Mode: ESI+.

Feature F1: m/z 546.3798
(546.3783,40) "C32H52NO6+ precursor"
(544.3953,54)
(543.3893,46)
(529.3738,40)
(528.3681,94) "C32H50NO5+ loss of H2O"
(518.3848,54) "C31H52NO5+ loss of CO"
(510.3571,61) "C32H48NO4+ loss of 2 H2O"
(421.3098,59) "C29H41O2+"
(258.1363,37)
(240.1225,65) "C12H18NO4+"
(214.1062,46)
(186.1126,100) "C9H16NO3+"
(169.0861,61) "C9H13O3+"
(151.0754,33) "C9H11O2+"
Result: Best ion formula, uncertain: C32H52NO6+. tR 6.2 min.

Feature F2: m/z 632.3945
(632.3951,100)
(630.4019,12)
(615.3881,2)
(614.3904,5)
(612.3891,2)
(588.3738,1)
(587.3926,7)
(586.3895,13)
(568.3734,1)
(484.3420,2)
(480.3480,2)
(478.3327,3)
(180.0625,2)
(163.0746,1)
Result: Losses from the precursor: HF to 612.3891, CH2O2 to 586.3895. Formula: undetermined. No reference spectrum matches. tR 6.2 min.

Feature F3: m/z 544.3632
(544.3638,25) "C32H50NO6+ precursor"
(542.3833,36)
(527.3528,26)
(526.3539,100) "C32H48NO5+ loss of H2O"
(516.3670,33) "C31H50NO5+ loss of CO"
(437.3059,30) "C29H41O3+"
(273.2235,16)
(245.1886,17)
(240.1211,31)
(214.1086,17)
(186.1123,32) "C9H16NO3+"
(177.1271,19) "C12H17O+"
(169.0861,60) "C9H13O3+"
(151.0763,24) "C9H11O2+"
Result: C32H50NO6+; most likely C32H49NO6 as [M+H]+. No structure assigned. tR 6.3 min.

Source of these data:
Organism or sample type: Acinonyx jubatus
Instrument: maXis
Title: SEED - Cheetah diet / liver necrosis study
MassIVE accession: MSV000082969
